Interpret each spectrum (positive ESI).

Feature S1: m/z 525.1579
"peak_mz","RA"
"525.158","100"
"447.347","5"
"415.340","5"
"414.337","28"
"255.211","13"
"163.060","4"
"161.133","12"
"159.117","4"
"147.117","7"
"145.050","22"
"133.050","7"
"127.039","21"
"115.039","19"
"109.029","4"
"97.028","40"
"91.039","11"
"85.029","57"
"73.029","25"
Small ions: 161.133 C12H17+, 159.117 C12H15+, 147.117 C11H15+, 127.039 C6H7O3+, 115.039 C5H7O3+, 109.029 C6H5O2+, 97.028 C5H5O2+, 91.039 C3H7O3+, 85.029 C4H5O2+, 73.029 C3H5O2+. Retention time: 8.4 min.

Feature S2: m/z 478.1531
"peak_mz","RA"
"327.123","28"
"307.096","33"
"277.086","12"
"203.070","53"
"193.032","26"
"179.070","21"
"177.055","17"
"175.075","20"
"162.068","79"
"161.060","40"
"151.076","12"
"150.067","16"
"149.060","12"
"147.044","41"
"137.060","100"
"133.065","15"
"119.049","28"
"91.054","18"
Likely calcium adduct ion: CaC17H32N3O8S+. Estimated probability 0.52. Retention time: 8.5 min.

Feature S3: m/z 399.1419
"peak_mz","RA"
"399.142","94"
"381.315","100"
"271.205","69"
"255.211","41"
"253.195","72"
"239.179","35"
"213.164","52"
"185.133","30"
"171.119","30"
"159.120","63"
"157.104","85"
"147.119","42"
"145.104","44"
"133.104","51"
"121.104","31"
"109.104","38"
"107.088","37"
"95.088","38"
Tentative composition C20H24NaO7+. Much of the strong signal is not assigned to this ion. Retention time: 8.8 min.

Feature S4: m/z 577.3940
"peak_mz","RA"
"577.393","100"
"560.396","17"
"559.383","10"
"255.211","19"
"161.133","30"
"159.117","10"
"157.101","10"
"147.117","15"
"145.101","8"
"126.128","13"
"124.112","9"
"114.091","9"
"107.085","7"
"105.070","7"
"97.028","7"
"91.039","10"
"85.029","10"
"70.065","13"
Ion C33H54NO7+, likely [M+H]+ of C33H53NO7; structure open. Class: Steroids and steroid derivatives. The selected precursor is its M+1 isotope peak. Estimated probability 0.84. Retention time: 8.6 min.

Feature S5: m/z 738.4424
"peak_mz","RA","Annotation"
"738.443","100","precursor"
"414.337","5","C27H44NO2+"
"255.211","21","C19H27+"
"173.133","6","C13H17+"
"161.133","21","C12H17+"
"159.117","7","C12H15+"
"147.117","11","C11H15+"
"145.101","7","C11H13+"
"145.050","6","C6H9O4+"
"142.123","5","C8H16NO+"
"133.101","4","C10H13+"
"127.039","10","C6H7O3+"
"107.086","5","C8H11+"
"105.070","7","C8H9+"
"97.028","16","C5H5O2+"
"95.086","4","C7H11+"
"91.039","8","C3H7O3+"
"85.029","29","C4H5O2+"
Ion C39H64NO12+, likely [M+H]+ of C39H63NO12; structure open. Class: Steroids and steroid derivatives. Estimated probability 0.77. Retention time: 8.4 min.

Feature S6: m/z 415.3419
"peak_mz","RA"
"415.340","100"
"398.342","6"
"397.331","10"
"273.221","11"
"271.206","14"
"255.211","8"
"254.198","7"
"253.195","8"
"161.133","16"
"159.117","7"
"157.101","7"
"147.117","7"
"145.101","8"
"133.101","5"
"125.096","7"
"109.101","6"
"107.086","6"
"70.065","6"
Tentative composition C27H44NO2+. The selected precursor is its M+1 isotope peak. Estimated probability 0.68. Retention time: 8.6 min.

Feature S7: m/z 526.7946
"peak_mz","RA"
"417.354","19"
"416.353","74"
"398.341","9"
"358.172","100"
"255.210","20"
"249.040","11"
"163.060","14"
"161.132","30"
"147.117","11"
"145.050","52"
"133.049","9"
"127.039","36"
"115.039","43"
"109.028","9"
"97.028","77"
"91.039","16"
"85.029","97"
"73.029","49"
Small ions: 161.132 C12H17+, 147.117 C11H15+, 127.039 C6H7O3+, 115.039 C5H7O3+, 109.028 C6H5O2+, 97.028 C5H5O2+, 91.039 C3H7O3+, 85.029 C4H5O2+, 73.029 C3H5O2+. Retention time: 8.6 min.

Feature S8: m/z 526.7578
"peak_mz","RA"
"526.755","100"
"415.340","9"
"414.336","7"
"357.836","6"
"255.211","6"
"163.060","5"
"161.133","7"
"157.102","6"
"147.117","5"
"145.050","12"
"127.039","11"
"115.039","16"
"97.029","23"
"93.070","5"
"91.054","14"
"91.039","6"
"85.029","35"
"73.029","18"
Small ions: 161.133 C12H17+, 157.102 C12H13+, 147.117 C11H15+, 127.039 C6H7O3+, 115.039 C5H7O3+, 97.029 C5H5O2+, 93.070 C7H9+, 91.054 C7H7+, 91.039 C3H7O3+, 85.029 C4H5O2+, 73.029 C3H5O2+. Retention time: 8.4 min.

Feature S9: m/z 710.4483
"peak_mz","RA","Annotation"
"710.448","100","precursor"
"692.437","8","C38H62NO10+ loss of H2O"
"255.211","8","C19H27+"
"173.133","3","C13H17+"
"161.133","14","C12H17+"
"159.117","4","C12H15+"
"147.117","6","C11H15+"
"145.101","3","C11H13+"
"126.128","6","C8H16N+"
"124.112","5","C8H14N+"
"115.039","4","C5H7O3+"
"114.092","4","C6H12NO+"
"107.086","3","C8H11+"
"105.070","4","C8H9+"
"97.029","5","C5H5O2+"
"85.029","5","C4H5O2+"
"73.029","14","C3H5O2+"
"70.065","6","C4H8N+"
Tentatively CC1CCC2(NC1)OC1CC3C4CCC5CC(OC6OC(CO)C(OC7OCC(O)C(O)C7O)C(O)C6O)CCC5(C)C4CCC3(C)C1C2C or a related isomer (C38H63NO11, [M+H]+). Class: Steroids and steroid derivatives. Estimated probability 0.51. Retention time: 8.6 min.
Chance of each structure for C38H63NO11 [M+H]+: CC1CCC2(NC1)OC1CC3C4CCC5CC(OC6OC(CO)C(OC7OCC(O)C(O)C7O)C(O)C6O)CCC5(C)C4CCC3(C)C1C2C 0.33; CC1CCC2(NC1)OC1CC3C4CCC5CC(OC6OC(CO)C(O)C(OC7OCC(O)C(O)C7O)C6O)CCC5(C)C4CCC3(C)C1C2C 0.04; CC1CCC2(NC1)OC1CC3C4CCC5CC(OC6OC(COC7OCC(O)C(O)C7O)C(O)C(O)C6O)CCC5(C)C4CCC3(C)C1C2C 0.03; other 0.60

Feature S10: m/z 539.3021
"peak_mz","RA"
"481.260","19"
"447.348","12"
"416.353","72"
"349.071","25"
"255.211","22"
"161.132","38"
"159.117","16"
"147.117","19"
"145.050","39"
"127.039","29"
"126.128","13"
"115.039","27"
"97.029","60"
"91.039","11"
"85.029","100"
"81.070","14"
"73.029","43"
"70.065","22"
Small ions: 161.132 C12H17+, 159.117 C12H15+, 147.117 C11H15+, 127.039 C6H7O3+, 126.128 C8H16N+, 115.039 C5H7O3+, 97.029 C5H5O2+, 91.039 C3H7O3+, 85.029 C4H5O2+, 81.070 C6H9+, 73.029 C3H5O2+, 70.065 C4H8N+. Retention time: 8.6 min.

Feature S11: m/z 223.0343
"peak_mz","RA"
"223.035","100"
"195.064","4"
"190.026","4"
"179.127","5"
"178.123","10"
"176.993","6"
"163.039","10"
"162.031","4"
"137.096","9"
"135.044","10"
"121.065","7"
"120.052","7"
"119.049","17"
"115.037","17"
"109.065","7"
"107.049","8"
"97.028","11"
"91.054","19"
Tentative composition C5H13NaO6P+. This scan alone may not settle the call. Retention time: 8.5 min.

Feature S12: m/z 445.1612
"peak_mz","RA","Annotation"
"445.161","100","precursor"
"432.347","2",""
"427.150","3","C17H28N2NaO7S+ loss of H2O"
"414.336","5",""
"385.141","4","C15H26N2NaO6S+ loss of C2H4O2"
"383.161","17","C16H28N2NaO5S+ loss of CH2O3"
"343.130","9","C13H24N2NaO5S+ loss of C4H6O3"
"315.098","3","C11H20N2NaO5S+ loss of C6H10O3"
"301.119","16",""
"283.109","2","C11H20N2NaO3S+ loss of C6H10O5"
"253.098","3","C10H18N2NaO2S+ loss of C7H12O6"
"145.050","2","C6H9O4+"
"115.039","2","C5H7O3+"
"97.028","4","C5H5O2+"
"91.039","2","C3H7O3+"
"86.097","3","C5H12N+"
"85.028","5","C4H5O2+"
"73.029","4","C3H5O2+"
Ion C17H30N2NaO8S+, likely [M+Na]+ of C17H30N2O8S; structure open. Estimated probability 0.73. Retention time: 8.2 min.
Chance of each structure for C17H30N2O8S [M+Na]+: CC(O)(CC(=O)O)CC(=O)SCCNC(=O)CCNC(=O)C(O)C(C)(C)CO (in silico) 0.10; other 0.90

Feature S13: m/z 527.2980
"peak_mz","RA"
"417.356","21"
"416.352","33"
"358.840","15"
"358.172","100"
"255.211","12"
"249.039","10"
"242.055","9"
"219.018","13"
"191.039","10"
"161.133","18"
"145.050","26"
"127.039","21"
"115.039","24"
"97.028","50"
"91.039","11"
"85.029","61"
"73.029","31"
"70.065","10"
Small ions: 161.133 C12H17+, 127.039 C6H7O3+, 115.039 C5H7O3+, 97.028 C5H5O2+, 91.039 C3H7O3+, 85.029 C4H5O2+, 73.029 C3H5O2+, 70.065 C4H8N+. Retention time: 8.6 min.

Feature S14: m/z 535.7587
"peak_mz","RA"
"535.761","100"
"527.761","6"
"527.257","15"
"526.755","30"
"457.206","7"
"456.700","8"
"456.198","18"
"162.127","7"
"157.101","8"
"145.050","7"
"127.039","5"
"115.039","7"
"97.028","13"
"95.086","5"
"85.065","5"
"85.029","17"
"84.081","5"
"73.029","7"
Small ions: 162.127 C11H16N+, 157.101 C12H13+, 127.039 C6H7O3+, 115.039 C5H7O3+, 97.028 C5H5O2+, 95.086 C7H11+, 85.065 C5H9O+, 85.029 C4H5O2+, 84.081 C5H10N+, 73.029 C3H5O2+. Retention time: 8.3 min.

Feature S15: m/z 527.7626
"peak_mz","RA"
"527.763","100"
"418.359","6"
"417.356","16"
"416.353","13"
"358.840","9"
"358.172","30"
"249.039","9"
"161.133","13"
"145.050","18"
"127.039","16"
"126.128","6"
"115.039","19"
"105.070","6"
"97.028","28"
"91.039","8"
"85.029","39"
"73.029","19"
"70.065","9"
Small ions: 161.133 C12H17+, 126.128 C8H16N+, 115.039 C5H7O3+, 105.070 C8H9+, 97.028 C5H5O2+, 91.039 C3H7O3+, 85.029 C4H5O2+, 73.029 C3H5O2+, 70.065 C4H8N+. Retention time: 8.6 min.

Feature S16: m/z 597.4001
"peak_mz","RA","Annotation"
"399.326","87","C27H43O2+ loss of C6H14O7"
"381.315","61",""
"271.205","100","C19H27O+"
"255.211","46","C19H27+"
"253.195","47","C19H25+"
"213.164","24","C16H21+"
"159.117","35","C12H15+"
"157.101","38","C12H13+"
"147.117","25","C11H15+"
"145.101","23","C11H13+"
"133.101","22","C10H13+"
"121.101","18","C9H13+"
"109.101","65","C8H13+"
"107.086","20","C8H11+"
"99.080","88","C6H11O+"
"95.086","20","C7H11+"
"85.028","20","C4H5O2+"
"81.070","65","C6H9+"
Ion C33H57O9+, likely [M+H]+ of C33H56O9; structure open. Class: Steroids and steroid derivatives. Estimated probability 0.88. Retention time: 8.8 min.

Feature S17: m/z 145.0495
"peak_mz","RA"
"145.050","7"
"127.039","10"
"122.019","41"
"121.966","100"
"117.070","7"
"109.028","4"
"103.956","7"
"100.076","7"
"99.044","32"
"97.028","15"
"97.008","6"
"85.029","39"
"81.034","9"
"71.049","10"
Composition C6H9O4+; not identified further. Much of the strong signal is not assigned to this ion. Retention time: 8.4 min.

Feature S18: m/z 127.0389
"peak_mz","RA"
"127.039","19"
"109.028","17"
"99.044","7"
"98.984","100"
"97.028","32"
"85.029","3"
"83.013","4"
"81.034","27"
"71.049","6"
Composition C6H7O3+; not identified further. May be an in-source fragment. Much of the strong signal is not assigned to this ion. Retention time: 8.6 min.

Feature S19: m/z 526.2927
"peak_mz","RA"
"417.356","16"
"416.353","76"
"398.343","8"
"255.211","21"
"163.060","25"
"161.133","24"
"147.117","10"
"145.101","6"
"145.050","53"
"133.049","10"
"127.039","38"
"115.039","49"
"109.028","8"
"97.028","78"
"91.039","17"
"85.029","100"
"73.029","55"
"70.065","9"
Small ions: 161.133 C12H17+, 147.117 C11H15+, 145.101 C11H13+, 127.039 C6H7O3+, 115.039 C5H7O3+, 97.028 C5H5O2+, 91.039 C3H7O3+, 85.029 C4H5O2+, 73.029 C3H5O2+, 70.065 C4H8N+. Retention time: 8.5 min.

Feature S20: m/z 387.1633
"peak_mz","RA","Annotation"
"387.164","100","precursor"
"357.133","10",""
"225.110","66","C10H18NaO4+ loss of C6H10O5"
"207.100","4","C10H16NaO3+ loss of C6H12O6"
"203.071","2",""
"203.053","3","C6H12NaO6+ loss of C10H16O3"
"185.042","6","C6H10NaO5+"
"181.050","13","C9H9O4+"
"173.060","2",""
"167.071","7","C9H11O3+"
"161.097","3",""
"151.039","3","C8H7O3+"
"137.060","77","C8H9O2+"
"123.117","2",""
"122.037","2",""
"81.070","2",""
Ion C16H28NaO9+, likely [M+Na]+ of C16H28O9; structure open. Estimated probability 0.87. Retention time: 8.5 min.

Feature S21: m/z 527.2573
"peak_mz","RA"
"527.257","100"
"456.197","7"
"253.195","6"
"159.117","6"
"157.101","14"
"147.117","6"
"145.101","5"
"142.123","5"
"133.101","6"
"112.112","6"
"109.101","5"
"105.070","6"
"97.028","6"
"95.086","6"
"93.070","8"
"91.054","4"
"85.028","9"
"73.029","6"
Small ions: 159.117 C12H15+, 157.101 C12H13+, 147.117 C11H15+, 145.101 C11H13+, 142.123 C8H16NO+, 133.101 C10H13+, 112.112 C7H14N+, 109.101 C8H13+, 105.070 C8H9+, 97.028 C5H5O2+, 95.086 C7H11+, 93.070 C7H9+, 91.054 C7H7+, 85.028 C4H5O2+, 73.029 C3H5O2+. Candidate ion formulas, none certain: C29H39N2O5S+ (96% of fragment height). Retention time: 8.4 min.

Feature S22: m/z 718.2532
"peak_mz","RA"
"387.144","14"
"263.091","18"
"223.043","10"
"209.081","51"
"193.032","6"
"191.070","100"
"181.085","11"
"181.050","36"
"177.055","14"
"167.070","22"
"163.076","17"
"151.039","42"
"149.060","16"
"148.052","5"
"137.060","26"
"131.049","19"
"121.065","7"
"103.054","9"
Small ions: 121.065 C8H9O+, 103.054 C8H7+. Candidate ion formulas, none certain: C29H45NNaO18+ (100% of fragment height); C31H44NO18+ (97% of fragment height). Retention time: 8.8 min.

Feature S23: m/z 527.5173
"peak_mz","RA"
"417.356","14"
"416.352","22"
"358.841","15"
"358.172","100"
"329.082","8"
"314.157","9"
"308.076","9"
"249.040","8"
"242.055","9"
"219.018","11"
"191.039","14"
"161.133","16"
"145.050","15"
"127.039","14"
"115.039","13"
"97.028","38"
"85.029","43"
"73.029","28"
Small ions: 161.133 C12H17+, 127.039 C6H7O3+, 115.039 C5H7O3+, 97.028 C5H5O2+, 85.029 C4H5O2+, 73.029 C3H5O2+. Retention time: 8.6 min.

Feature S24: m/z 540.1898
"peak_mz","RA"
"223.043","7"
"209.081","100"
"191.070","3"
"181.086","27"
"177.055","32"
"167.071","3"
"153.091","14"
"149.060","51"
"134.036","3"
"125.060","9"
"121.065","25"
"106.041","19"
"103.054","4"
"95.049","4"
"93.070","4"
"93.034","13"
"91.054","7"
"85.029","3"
Small ions: 125.060 C7H9O2+, 121.065 C8H9O+, 93.034 C6H5O+, 91.054 C7H7+. Candidate ion formulas, none certain: C21H34NO15+ (100% of fragment height). Retention time: 8.3 min.

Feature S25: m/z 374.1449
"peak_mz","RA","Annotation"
"320.800","2",""
"195.065","38","C10H11O4+ loss of C6H13NO5"
"177.055","100","C10H9O3+ loss of C6H15NO6"
"163.039","2",""
"149.060","3",""
"145.049","3",""
"145.029","31","C9H5O2+"
"127.039","2",""
"117.034","4","C8H5O+"
"97.028","4","C5H5O2+"
"85.065","2",""
"85.029","12","C4H5O2+"
Tentatively COc1cc(C=CC(=O)O)ccc1OC1OC(CO)C(O)C(O)C1O or a related isomer (C16H20O9, [M+NH4]+). Class: Organooxygen compounds. Estimated probability 0.61. Retention time: 8.2 min.
Chance of each structure for C16H20O9 [M+NH4]+: COc1cc(C=CC(=O)O)ccc1OC1OC(CO)C(O)C(O)C1O 0.61; Feruloyl Hexoside, COc1cc(C=CC(=O)OC2OC(CO)C(O)C(O)C2O)ccc1O 0.12; other 0.27

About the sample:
Organism: Solanum lycopersicum
MS platform: Q Exactive
Study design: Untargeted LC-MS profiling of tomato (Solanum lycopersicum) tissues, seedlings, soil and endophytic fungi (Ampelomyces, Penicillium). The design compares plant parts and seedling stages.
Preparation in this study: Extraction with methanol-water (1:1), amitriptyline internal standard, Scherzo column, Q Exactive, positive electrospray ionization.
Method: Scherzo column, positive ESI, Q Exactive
Extract: methanol-water (1:1)
Material: Seedling
Time: 3 days post planting
Data set: Tomato Endophyte Positive Mode
